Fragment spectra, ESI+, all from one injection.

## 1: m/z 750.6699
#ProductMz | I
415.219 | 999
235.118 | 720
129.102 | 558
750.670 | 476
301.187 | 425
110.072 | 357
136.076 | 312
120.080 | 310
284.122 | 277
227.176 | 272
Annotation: Fragments with one fitting formula: 136.076 C8H10NO+. Possible markers: 136.076 (tyrosine immonium). Elutes at 276 s.

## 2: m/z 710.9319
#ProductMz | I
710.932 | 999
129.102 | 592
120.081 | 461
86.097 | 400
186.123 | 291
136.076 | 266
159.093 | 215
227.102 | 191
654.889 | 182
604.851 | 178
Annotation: Fragments with one fitting formula: 136.076 C8H10NO+. Possible markers: 136.076 (tyrosine immonium). Elutes at 276 s.

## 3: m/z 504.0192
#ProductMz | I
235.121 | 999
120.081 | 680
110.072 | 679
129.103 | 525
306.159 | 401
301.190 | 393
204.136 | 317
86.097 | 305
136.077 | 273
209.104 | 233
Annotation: No annotation. Elutes at 277 s.

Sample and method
Source given for the study: food metagenome
Acquired on: maXis
Run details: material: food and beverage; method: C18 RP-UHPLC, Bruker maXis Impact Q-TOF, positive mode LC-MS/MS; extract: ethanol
Dataset: Global Foodomics dataset 3500
